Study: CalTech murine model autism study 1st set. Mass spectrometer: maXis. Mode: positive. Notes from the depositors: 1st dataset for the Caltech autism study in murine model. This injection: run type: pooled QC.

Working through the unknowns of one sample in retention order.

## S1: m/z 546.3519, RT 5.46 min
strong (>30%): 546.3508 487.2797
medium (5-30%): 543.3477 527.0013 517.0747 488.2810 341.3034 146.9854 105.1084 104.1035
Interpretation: Probably LPC 18:0, C26H54NO7P, as [M+Na]+.

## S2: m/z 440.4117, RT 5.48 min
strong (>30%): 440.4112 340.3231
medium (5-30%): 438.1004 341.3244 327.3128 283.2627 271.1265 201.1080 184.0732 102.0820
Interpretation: Tentative composition C27H54NO3+. A better scan would help confirm this.

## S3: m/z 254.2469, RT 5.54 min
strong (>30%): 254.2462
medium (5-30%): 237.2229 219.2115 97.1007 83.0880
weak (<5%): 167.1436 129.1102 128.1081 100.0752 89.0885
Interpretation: The ion is C16H32NO+.

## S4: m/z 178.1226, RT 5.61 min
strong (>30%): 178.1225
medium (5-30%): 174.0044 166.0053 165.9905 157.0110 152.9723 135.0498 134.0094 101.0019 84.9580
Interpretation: Tentative composition C11H16NO+. A better scan would help confirm this.

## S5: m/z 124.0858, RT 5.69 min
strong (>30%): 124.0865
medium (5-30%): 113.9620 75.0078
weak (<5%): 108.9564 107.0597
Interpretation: Tentative composition C6H10N3+. A better scan would help confirm this.

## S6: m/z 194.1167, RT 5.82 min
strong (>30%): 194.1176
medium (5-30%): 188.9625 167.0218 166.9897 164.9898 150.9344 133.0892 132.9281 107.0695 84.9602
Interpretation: Tentative composition C11H16NO2+. A better scan would help confirm this.

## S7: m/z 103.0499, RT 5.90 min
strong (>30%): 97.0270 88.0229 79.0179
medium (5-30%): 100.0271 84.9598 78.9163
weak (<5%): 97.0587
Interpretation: Tentative composition C3H7N2O2+. A better scan would help confirm this. Much of the strong signal is not assigned to this ion.

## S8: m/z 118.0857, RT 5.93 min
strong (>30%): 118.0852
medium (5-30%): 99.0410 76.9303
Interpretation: Tentative composition C5H12NO2+. A better scan would help confirm this.

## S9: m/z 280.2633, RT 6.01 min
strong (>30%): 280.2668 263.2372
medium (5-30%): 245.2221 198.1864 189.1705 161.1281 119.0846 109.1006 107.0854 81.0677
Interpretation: Precursor loses NH3 to 263.2372.

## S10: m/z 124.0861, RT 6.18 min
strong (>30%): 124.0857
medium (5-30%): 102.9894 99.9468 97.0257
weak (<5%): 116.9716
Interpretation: Tentative composition C6H10N3+.

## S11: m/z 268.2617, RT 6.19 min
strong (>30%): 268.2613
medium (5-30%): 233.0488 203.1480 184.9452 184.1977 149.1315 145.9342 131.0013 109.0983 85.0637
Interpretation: Tentative composition C17H34NO+. A better scan would help confirm this. Much of the strong signal is not assigned to this ion.

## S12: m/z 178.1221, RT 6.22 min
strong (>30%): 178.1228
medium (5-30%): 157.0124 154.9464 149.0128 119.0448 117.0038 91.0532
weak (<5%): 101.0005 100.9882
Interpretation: Tentative composition C11H16NO+.

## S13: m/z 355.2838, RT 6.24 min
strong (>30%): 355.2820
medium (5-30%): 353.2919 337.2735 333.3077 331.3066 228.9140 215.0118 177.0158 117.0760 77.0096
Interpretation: Tentative composition C21H39O4+.

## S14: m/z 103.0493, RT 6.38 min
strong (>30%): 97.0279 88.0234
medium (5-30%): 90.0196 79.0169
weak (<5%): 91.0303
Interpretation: Tentative composition C3H7N2O2+. A better scan would help confirm this. Much of the strong signal is not assigned to this ion.

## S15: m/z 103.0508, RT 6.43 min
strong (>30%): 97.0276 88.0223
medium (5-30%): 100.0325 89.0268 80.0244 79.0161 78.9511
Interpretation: Tentative composition C3H7N2O2+. Much of the strong signal is not assigned to this ion.

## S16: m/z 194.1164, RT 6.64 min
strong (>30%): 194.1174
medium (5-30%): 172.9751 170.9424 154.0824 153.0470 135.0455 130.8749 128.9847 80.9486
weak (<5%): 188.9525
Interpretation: Tentative composition C11H16NO2+. A better scan would help confirm this.

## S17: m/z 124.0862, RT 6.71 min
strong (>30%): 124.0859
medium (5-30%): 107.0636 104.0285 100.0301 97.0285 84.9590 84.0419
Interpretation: The ion is C6H10N3+. A better scan would help confirm this.

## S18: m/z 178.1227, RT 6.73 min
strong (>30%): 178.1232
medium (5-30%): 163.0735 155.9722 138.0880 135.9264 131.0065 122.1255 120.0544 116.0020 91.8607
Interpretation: Tentative composition C11H16NO+. A better scan would help confirm this.

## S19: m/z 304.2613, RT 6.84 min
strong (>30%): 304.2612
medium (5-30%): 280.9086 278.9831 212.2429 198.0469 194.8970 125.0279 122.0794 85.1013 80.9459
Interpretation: The ion is C18H35NNaO+. This ion alone may not settle the call.

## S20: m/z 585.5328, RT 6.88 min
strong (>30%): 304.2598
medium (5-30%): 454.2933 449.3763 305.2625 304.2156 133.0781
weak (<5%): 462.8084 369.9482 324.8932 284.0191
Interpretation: Tentative composition C36H70N2NaO2+. This ion alone may not settle the call.
Peak formulas, by exact mass: 304.2598: C18H35NNaO+

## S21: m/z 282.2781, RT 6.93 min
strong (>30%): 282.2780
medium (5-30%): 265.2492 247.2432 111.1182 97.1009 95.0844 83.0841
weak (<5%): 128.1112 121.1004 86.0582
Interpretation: The ion is C18H36NO+. A better scan would help confirm this.

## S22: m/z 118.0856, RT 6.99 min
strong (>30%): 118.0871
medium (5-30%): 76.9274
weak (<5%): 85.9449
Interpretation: Tentative composition C5H12NO2+. A better scan would help confirm this.

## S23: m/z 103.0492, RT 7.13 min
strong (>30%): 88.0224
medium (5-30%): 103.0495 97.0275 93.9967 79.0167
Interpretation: Tentative composition C3H7N2O2+. A better scan would help confirm this. Much of the strong signal is not assigned to this ion.

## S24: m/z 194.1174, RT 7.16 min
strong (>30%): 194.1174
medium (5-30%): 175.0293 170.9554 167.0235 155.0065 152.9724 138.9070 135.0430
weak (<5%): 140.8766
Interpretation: Tentative composition C11H16NO2+.

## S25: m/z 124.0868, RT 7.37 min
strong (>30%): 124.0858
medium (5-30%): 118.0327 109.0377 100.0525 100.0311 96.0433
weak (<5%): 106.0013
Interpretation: Tentative composition C6H10N3+.

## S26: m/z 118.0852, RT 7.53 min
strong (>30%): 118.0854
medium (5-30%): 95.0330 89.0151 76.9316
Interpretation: The ion is C5H12NO2+. A better scan would help confirm this.

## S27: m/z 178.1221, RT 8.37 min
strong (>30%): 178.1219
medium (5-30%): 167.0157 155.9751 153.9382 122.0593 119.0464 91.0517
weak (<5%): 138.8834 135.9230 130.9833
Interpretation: Likely formula C11H15NO ([M+H]+, ion C11H16NO+).

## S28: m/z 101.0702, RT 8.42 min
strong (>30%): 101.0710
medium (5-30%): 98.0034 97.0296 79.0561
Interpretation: Tentative composition C4H9N2O+. A better scan would help confirm this.

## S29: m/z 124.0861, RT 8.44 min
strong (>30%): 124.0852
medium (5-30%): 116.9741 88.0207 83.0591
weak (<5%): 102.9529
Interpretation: The ion is C6H10N3+. A better scan would help confirm this.

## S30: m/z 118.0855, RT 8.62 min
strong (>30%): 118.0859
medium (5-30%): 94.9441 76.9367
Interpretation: Tentative composition C5H12NO2+.

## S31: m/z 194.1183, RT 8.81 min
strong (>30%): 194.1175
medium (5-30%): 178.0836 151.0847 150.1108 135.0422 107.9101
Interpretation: Tentative composition C11H16NO2+. A better scan would help confirm this.

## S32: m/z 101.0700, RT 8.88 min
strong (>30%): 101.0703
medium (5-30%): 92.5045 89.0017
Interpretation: Tentative composition C4H9N2O+. A better scan would help confirm this.

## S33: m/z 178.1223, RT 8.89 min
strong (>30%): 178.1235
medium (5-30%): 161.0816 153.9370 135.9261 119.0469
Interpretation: Tentative composition C11H16NO+.

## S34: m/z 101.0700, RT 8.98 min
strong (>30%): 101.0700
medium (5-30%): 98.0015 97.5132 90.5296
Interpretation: Tentative composition C4H9N2O+. A better scan would help confirm this.
